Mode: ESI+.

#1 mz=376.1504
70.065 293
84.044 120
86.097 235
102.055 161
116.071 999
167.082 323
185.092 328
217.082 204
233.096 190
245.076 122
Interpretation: Candidate ion formulas, none certain: C18H22N3O6+ (98% of fragment height). If right, neutral C18H21N3O6, [M+H]+. If C18H22N3O6+: assigned ions: 245.076 C9H13N2O6+, 217.082 C8H13N2O5+, 185.092 C8H13N2O3+, 167.082 C8H11N2O2+, 116.071 C5H10NO2+, 102.055 C4H8NO2+, 86.097 C5H12N+, 84.044 C4H6NO+, 70.065 C4H8N+. Eluted at 139 s.

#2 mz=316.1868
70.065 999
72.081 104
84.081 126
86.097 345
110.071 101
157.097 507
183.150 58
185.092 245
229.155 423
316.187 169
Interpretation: [M+H]+ of C14H25N3O5; a weak lead is Ser-Pro-Ile, CCC(C)C(NC(=O)C1CCCN1C(=O)C(N)CO)C(=O)O or something close to it. (p = 0.55). Eluted at 134 s.
Fragment ions: 70.065 C4H8N+ | 72.081 C4H10N+ | 84.081 C5H10N+ | 86.097 C5H12N+ | 110.071 C5H8N3+ | 157.097 C7H13N2O2+ | 183.150 C10H19N2O+ | 185.092 C8H13N2O3+ | 229.155 C11H21N2O3+ (loss of C3H5NO2) | 316.187 C14H26N3O5+ (precursor)
Structure candidates for C14H25N3O5 [M+H]+, most likely first: Ser-Pro-Ile, CCC(C)C(NC(=O)C1CCCN1C(=O)C(N)CO)C(=O)O, p=0.55 | Ser-Pro-Leu, CC(C)CC(NC(=O)C1CCCN1C(=O)C(N)CO)C(=O)O, p=0.10 | other, p=0.35

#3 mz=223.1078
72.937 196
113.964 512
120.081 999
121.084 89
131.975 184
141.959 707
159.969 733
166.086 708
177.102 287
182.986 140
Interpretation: Glycyl-phenylalanine, NCC(=O)NC(Cc1ccccc1)C(=O)O or a close isomer (C11H14N2O3, [M+H]+). Much of the strong signal is not assigned to this ion. Eluted at 119 s.

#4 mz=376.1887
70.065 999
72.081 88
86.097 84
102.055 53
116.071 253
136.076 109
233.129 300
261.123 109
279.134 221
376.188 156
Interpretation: Ion C16H30N3O5S+, likely [M+H]+ of C16H29N3O5S; structure open. (p = 0.72). Eluted at 153 s.
Fragment ions: 70.065 C4H8N+ | 72.081 C4H10N+ | 86.097 C5H12N+ | 102.055 C4H8NO2+ | 116.071 C5H10NO2+ | 136.076 C8H10NO+ | 233.129 C13H17N2O2+ | 261.123 C14H17N2O3+ | 279.134 C14H19N2O4+ (loss of C2H11NOS) | 376.188 C16H30N3O5S+ (precursor)

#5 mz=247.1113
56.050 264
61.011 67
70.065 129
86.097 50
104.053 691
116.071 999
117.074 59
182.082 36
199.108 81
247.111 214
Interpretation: [M+H]+ of C10H18N2O3S; probably Methionylproline, CSCCC(N)C(=O)N1CCCC1C(=O)O or a near isomer. Class: Carboxylic acids and derivatives. (p = 0.75). Eluted at 80 s.
Fragment ions: 56.050 C3H6N+ | 61.011 C2H5S+ | 70.065 C4H8N+ | 86.097 C5H12N+ | 104.053 C4H10NS+ | 116.071 C5H10NO2+ | 199.108 C9H15N2O3+ (loss of CH4S) | 247.111 C10H19N2O3S+ (precursor)
Structure candidates for C10H18N2O3S [M+H]+, most likely first: Methionylproline, CSCCC(N)C(=O)N1CCCC1C(=O)O, p=0.75 | other, p=0.25

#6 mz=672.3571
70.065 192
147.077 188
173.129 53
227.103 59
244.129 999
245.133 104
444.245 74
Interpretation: Ion C29H50N7O11+, likely [M+H]+ of C29H49N7O11; structure open. (p = 0.90). Eluted at 131 s.
Fragment ions: 70.065 C4H8N+ | 147.077 C5H11N2O3+ | 173.129 C8H17N2O2+ | 227.103 C10H15N2O4+ | 244.129 C10H18N3O4+

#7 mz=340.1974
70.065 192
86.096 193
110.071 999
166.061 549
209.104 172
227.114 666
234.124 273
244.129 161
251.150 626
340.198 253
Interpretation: [M+H]+ of C15H25N5O4; a weak lead is CCC(C)C(N)C(=O)NC(Cc1cnc[nH]1)C(=O)NC(C)C(=O)O or something close to it. Class: Polypeptides. (p = 0.52). Eluted at 44 s.
Fragment ions: 70.065 C4H8N+ | 86.096 C5H12N+ | 110.071 C5H8N3+ | 166.061 C7H8N3O2+ | 209.104 C9H13N4O2+ | 227.114 C9H15N4O3+ | 234.124 C12H16N3O2+ | 244.129 C10H18N3O4+ (loss of C5H8N2) | 251.150 C12H19N4O2+ (loss of C3H7NO2) | 340.198 C15H26N5O4+ (precursor)
Structure candidates for C15H25N5O4 [M+H]+, most likely first: CCC(C)C(N)C(=O)NC(Cc1cnc[nH]1)C(=O)NC(C)C(=O)O, p=0.09 | CC(C)CC(N)C(=O)NC(Cc1cnc[nH]1)C(=O)NC(C)C(=O)O, p=0.05 | other, p=0.86

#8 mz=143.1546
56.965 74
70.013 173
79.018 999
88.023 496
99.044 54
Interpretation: No annotation. Eluted at 7 s.

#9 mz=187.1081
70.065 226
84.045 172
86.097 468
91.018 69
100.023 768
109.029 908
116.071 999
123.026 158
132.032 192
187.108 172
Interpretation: Ion C8H15N2O3+, likely [M+H]+ of C8H14N2O3; structure open. (p = 0.77). Eluted at 38 s.
Fragment ions: 70.065 C4H8N+ | 84.045 C4H6NO+ | 86.097 C5H12N+ | 109.029 C6H5O2+ (loss of C2H10N2O) | 116.071 C5H10NO2+ (loss of C3H5NO) | 187.108 C8H15N2O3+ (precursor)
Structure candidates for C8H14N2O3 [M+H]+, most likely first: Alanyl-proline, CC(N)C(=O)N1CCCC1C(=O)O, p=0.25 | other, p=0.75

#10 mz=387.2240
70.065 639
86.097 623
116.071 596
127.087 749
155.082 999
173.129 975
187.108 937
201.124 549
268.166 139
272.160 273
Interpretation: Ion C17H31N4O6+, likely [M+H]+ of C17H30N4O6; structure open. Class: Polypeptides. (p = 0.90). Eluted at 105 s.
Fragment ions: 70.065 C4H8N+ | 86.097 C5H12N+ | 116.071 C5H10NO2+ | 127.087 C6H11N2O+ | 155.082 C7H11N2O2+ | 173.129 C8H17N2O2+ | 187.108 C8H15N2O3+ | 201.124 C9H17N2O3+ | 268.166 C13H22N3O3+ | 272.160 C12H22N3O4+

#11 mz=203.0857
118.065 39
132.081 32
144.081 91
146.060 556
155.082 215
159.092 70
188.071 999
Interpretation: Best ion formula, uncertain: C8H15N2O2S+. This spectrum alone may not be enough to confirm it. Much of the strong signal is not assigned to this ion. Eluted at 140 s.

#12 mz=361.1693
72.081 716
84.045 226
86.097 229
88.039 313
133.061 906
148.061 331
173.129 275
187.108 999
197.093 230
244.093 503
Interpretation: Low-mass fragments fit 173.129 C8H17N2O2+, 148.061 C5H10NO4+, 88.039 C3H6NO2+, 86.097 C5H12N+, 84.045 C4H6NO+, 72.081 C4H10N+. Often a marker: 86.097 (leucine or isoleucine immonium), 84.045 (glutamate or glutamine fragment); isomers are possible. Candidate ion formulas, none certain: C12H26N4NaO7+ (100% of fragment height). Eluted at 49 s.

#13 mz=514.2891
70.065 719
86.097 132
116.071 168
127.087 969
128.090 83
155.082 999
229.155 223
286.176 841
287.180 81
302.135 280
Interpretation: Low-mass fragments fit 155.082 C7H11N2O2+, 127.087 C6H11N2O+, 116.071 C5H10NO2+, 86.097 C5H12N+, 70.065 C4H8N+. Often a marker: 70.065 (proline immonium); isomers are possible. Eluted at 130 s.

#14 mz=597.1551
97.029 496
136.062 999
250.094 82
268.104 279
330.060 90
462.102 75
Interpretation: [M+H]+ of C20H25N10O10P; a weak lead is Nc1ncnc2c1ncn2C1OC(COP(=O)(O)OC2C(CO)OC(n3cnc4c(N)ncnc43)C2O)C(O)C1O or something close to it. Class: Purine nucleotides. (p = 0.52). Eluted at 69 s.
Fragment ions: 97.029 C5H5O2+ | 136.062 C5H6N5+ | 250.094 C10H12N5O3+
Structure candidates for C20H25N10O10P [M+H]+, most likely first: Nc1ncnc2c1ncn2C1OC(COP(=O)(O)OC2C(CO)OC(n3cnc4c(N)ncnc43)C2O)C(O)C1O, p=0.32 | Nc1ncnc2c1ncn2C1OC(COP(=O)(O)OC2C(O)C(CO)OC2n2cnc3c(N)ncnc32)C(O)C1O, p=0.10 | Nc1ncnc2c1ncn2C1OC(COP(=O)(O)OCC2OC(n3cnc4c(N)ncnc43)C(O)C2O)C(O)C1O, p=0.04 | COC1OC(n2cnc3c(N)ncnc32)C(O)C1OP(=O)(O)OCC1OC(n2cnc3c(N)ncnc32)C(O)C1O, p=0.04 | other, p=0.50

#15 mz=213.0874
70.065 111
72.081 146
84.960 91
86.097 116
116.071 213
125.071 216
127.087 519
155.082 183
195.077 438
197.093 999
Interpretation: Ion C9H13N2O4+, likely [M+H]+ of C9H12N2O4; structure open. Class: Carboxylic acids and derivatives. (p = 0.89). Eluted at 55 s.
Fragment ions: 70.065 C4H8N+ | 72.081 C4H10N+ | 116.071 C5H10NO2+ (loss of C4H3NO2) | 125.071 C6H9N2O+ (loss of C3H4O3) | 127.087 C6H11N2O+ (loss of C3H2O3) | 155.082 C7H11N2O2+ (loss of C2H2O2) | 195.077 C9H11N2O3+ (loss of H2O)
Structure candidates for C9H12N2O4 [M+H]+, most likely first: O=C(O)CC1NC(=O)C2CCCN2C1=O, p=0.49 | 2-(1-cyclobutyl-2,5-dioxoimidazolidin-4-yl)acetic acid, O=C(O)CC1NC(=O)N(C2CCC2)C1=O, p=0.03 | other, p=0.48

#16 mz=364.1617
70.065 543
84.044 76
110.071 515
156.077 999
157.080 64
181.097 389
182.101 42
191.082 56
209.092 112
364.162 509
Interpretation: Ion C16H22N5O5+, likely [M+H]+ of C16H21N5O5; structure open. Class: Polypeptides. (p = 0.90). Eluted at 45 s.
Fragment ions: 70.065 C4H8N+ | 84.044 C4H6NO+ | 110.071 C5H8N3+ | 156.077 C6H10N3O2+ | 181.097 C9H13N2O2+ | 191.082 C10H11N2O2+ | 209.092 C10H13N2O3+ | 364.162 C16H22N5O5+ (precursor)
Structure candidates, most likely first: O=C1CCC(C(=O)N2CCCC2C(=O)NC(Cc2cnc[nH]2)C(=O)O)N1 as [M+H]+ (in silico), p=0.17 | NC(CCC(=O)O)C(=O)N1CCCC1C(=O)NC(Cc1cnc[nH]1)C(=O)O as [M+H-H2O]+, p=0.08 | O=C1CCC(C(=O)NC(CC2C=NC=N2)C(=O)N2CCCC2C(=O)O)N1 as [M+H]+, p=0.03 | other, p=0.72

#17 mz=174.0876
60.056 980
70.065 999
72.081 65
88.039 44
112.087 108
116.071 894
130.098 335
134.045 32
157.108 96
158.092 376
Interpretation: Best ion formula, uncertain: C6H12N3O3+. (p = 0.51). Eluted at 34 s.
Fragment ions: 70.065 C4H8N+ | 72.081 C4H10N+ | 88.039 C3H6NO2+ (loss of C3H6N2O) | 112.087 C5H10N3+ (loss of CH2O3) | 116.071 C5H10NO2+ (loss of CH2N2O) | 130.098 C5H12N3O+ (loss of CO2)
Structure candidates for C6H11N3O3 [M+H]+, most likely first: 2-oxoarginine, N=C(N)NCCCC(=O)C(=O)O, p=0.30 | other, p=0.70

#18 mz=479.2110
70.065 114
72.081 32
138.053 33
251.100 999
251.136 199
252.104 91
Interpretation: Best ion formula, uncertain: C20H32N4NaO8+. This ion alone may not settle the call. (p = 0.52). Eluted at 131 s.
Fragment ions: 70.065 C4H8N+ | 251.100 C10H16N2NaO4+

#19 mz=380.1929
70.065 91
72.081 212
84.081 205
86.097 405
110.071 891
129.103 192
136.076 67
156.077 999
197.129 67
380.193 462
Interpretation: Best ion formula, uncertain: C17H26N5O5+. (p = 0.74). Eluted at 101 s.
Fragment ions: 70.065 C4H8N+ | 72.081 C4H10N+ | 84.081 C5H10N+ | 86.097 C5H12N+ | 110.071 C5H8N3+ | 129.103 C6H13N2O+ | 136.076 C8H10NO+ | 156.077 C6H10N3O2+ | 197.129 C10H17N2O2+ | 380.193 C17H26N5O5+ (precursor)

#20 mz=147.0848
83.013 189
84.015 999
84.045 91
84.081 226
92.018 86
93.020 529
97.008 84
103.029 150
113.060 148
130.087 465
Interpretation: Best ion formula, uncertain: C6H12NO3+. The selected precursor is its M+1 isotope peak. Eluted at 15 s.

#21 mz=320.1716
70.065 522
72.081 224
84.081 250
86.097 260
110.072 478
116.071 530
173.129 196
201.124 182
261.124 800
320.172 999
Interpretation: [M+H]+ of C15H21N5O3; a weak lead is N=C(N)NCCCC1NC(=O)C(Cc2ccc(O)cc2)NC1=O or something close to it. (p = 0.68). Eluted at 54 s.
Fragment ions: 70.065 C4H8N+ | 72.081 C4H10N+ | 84.081 C5H10N+ | 86.097 C5H12N+ | 110.072 C5H8N3+ | 116.071 C5H10NO2+ | 173.129 C8H17N2O2+ | 201.124 C9H17N2O3+ | 261.124 C14H17N2O3+ (loss of CH5N3) | 320.172 C15H22N5O3+ (precursor)
Structure candidates for C15H21N5O3 [M+H]+, most likely first: N=C(N)NCCCC1NC(=O)C(Cc2ccc(O)cc2)NC1=O, p=0.68 | other, p=0.32

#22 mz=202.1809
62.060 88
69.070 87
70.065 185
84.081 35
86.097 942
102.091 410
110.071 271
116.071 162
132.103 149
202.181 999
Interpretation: [M+H]+ of C11H23NO2; best candidate, uncertain: 4-Hydroxy-1-(2-hydroxyethyl)-2,2,6,6-tetramethylpiperidine, CC1(C)CC(O)CC(C)(C)N1CCO. (p = 0.56). Eluted at 62 s.
Fragment ions: 62.060 C2H8NO+ | 69.070 C5H9+ | 70.065 C4H8N+ | 86.097 C5H12N+ | 102.091 C5H12NO+ | 116.071 C5H10NO2+ (loss of C6H14) | 132.103 C6H14NO2+ (loss of C5H10) | 202.181 C11H24NO2+ (precursor)
Structure candidates for C11H23NO2 [M+H]+, most likely first: 4-Hydroxy-1-(2-hydroxyethyl)-2,2,6,6-tetramethylpiperidine, CC1(C)CC(O)CC(C)(C)N1CCO, p=0.56 | other, p=0.44

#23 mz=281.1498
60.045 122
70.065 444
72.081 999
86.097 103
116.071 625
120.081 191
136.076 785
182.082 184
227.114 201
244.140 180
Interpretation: [M+H]+ of C14H20N2O4; a weak lead is Val-Tyr, CC(C)C(N)C(=O)NC(Cc1ccc(O)cc1)C(=O)O or something close to it. (p = 0.61). Eluted at 90 s.
Fragment ions: 60.045 C2H6NO+ | 70.065 C4H8N+ | 72.081 C4H10N+ | 86.097 C5H12N+ | 116.071 C5H10NO2+ | 120.081 C8H10N+ | 136.076 C8H10NO+ | 182.082 C9H12NO3+ (loss of C5H9NO)
Structure candidates for C14H20N2O4 [M+H]+, most likely first: Val-Tyr, CC(C)C(N)C(=O)NC(Cc1ccc(O)cc1)C(=O)O, p=0.10 | other, p=0.90

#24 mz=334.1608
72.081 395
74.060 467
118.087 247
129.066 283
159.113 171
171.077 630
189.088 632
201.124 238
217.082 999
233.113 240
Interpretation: [M+H]+ of C13H23N3O7; a weak lead is Thr-Asp-Val, CC(C)C(NC(=O)C(CC(=O)O)NC(=O)C(N)C(C)O)C(=O)O or something close to it. Class: Carboxylic acids and derivatives. (p = 0.52). Eluted at 54 s.
Fragment ions: 72.081 C4H10N+ | 74.060 C3H8NO+ | 118.087 C5H12NO2+ | 129.066 C5H9N2O2+ | 159.113 C7H15N2O2+ | 171.077 C7H11N2O3+ | 189.088 C7H13N2O4+ | 201.124 C9H17N2O3+ | 217.082 C8H13N2O5+ | 233.113 C9H17N2O5+
Structure candidates for C13H23N3O7 [M+H]+, most likely first: Thr-Asp-Val, CC(C)C(NC(=O)C(CC(=O)O)NC(=O)C(N)C(C)O)C(=O)O, p=0.38 | other, p=0.62

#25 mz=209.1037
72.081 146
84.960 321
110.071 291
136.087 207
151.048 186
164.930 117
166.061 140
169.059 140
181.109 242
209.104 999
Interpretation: Best ion formula, uncertain: C9H13N4O2+. This spectrum alone may not be enough to confirm it. Eluted at 32 s.

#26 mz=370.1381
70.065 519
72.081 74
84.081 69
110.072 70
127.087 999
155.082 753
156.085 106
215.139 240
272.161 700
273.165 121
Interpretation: Best ion formula, uncertain: C12H25N3O8P+. (p = 0.51). Eluted at 59 s.
Fragment ions: 70.065 C4H8N+ | 72.081 C4H10N+ | 84.081 C5H10N+ | 110.072 C5H8N3+ | 127.087 C6H11N2O+ | 155.082 C7H11N2O2+ | 215.139 C10H19N2O3+ | 272.161 C12H22N3O4+ (loss of H3PO4)

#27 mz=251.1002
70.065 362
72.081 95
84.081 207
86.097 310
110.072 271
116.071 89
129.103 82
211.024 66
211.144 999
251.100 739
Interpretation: Ion formula C10H16N2NaO4+; adduct and structure open. This ion alone may not settle the call. Eluted at 129 s.

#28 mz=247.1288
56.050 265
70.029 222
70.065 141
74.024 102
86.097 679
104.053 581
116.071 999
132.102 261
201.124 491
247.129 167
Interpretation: [M+H]+ of C10H18N2O5; a weak lead is Asp-Ile, CCC(C)C(NC(=O)C(N)CC(=O)O)C(=O)O or something close to it. (p = 0.60). Eluted at 94 s.
Fragment ions: 56.050 C3H6N+ | 70.029 C3H4NO+ | 70.065 C4H8N+ | 74.024 C2H4NO2+ | 86.097 C5H12N+ | 116.071 C5H10NO2+ | 132.102 C6H14NO2+ | 201.124 C9H17N2O3+ (loss of CH2O2) | 247.129 C10H19N2O5+ (precursor)
Structure candidates for C10H18N2O5 [M+H]+, most likely first: Asp-Ile, CCC(C)C(NC(=O)C(N)CC(=O)O)C(=O)O, p=0.60 | aspartylleucine, CC(C)CC(NC(=O)C(N)CC(=O)O)C(=O)O, p=0.11 | other, p=0.29

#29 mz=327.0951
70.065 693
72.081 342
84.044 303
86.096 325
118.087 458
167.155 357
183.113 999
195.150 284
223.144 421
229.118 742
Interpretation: Best ion formula, uncertain: C10H20N2O8P+. (p = 0.71). Eluted at 130 s.
Fragment ions: 70.065 C4H8N+ | 72.081 C4H10N+ | 84.044 C4H6NO+ | 86.096 C5H12N+ | 118.087 C5H12NO2+ | 183.113 C9H15N2O2+ | 229.118 C10H17N2O4+ (loss of H3PO4)
Structure candidates for C10H19N2O8P [M+H]+, most likely first: CC(C)C(NC(=O)C(N)CCC(=O)OP(=O)(O)O)C(=O)O (in silico), p=0.12 | other, p=0.88

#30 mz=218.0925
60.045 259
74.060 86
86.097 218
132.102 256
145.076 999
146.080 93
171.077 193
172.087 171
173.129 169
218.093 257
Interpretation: Best ion formula, uncertain: C11H12N3O2+. (p = 0.58). Eluted at 70 s.
Fragment ions: 60.045 C2H6NO+ | 74.060 C3H8NO+ | 145.076 C9H9N2+ (loss of C2H3NO2) | 172.087 C10H10N3+ (loss of CH2O2) | 218.093 C11H12N3O2+ (precursor)
Structure candidates for C11H11N3O2 [M+H]+, most likely first: O=C(O)C1Cc2c([nH]c3ncccc23)CN1, p=0.21 | other, p=0.79

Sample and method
Species: Staphylococcus aureus
Instrument: Q Exactive
Preparation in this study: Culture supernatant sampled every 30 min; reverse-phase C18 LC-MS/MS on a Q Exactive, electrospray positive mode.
Run details: medium: RPMI + 10% LB; method: C18 reverse phase, positive ESI, Q Exactive; strain: USA300; material: culture supernatant; time: 190 min
Project: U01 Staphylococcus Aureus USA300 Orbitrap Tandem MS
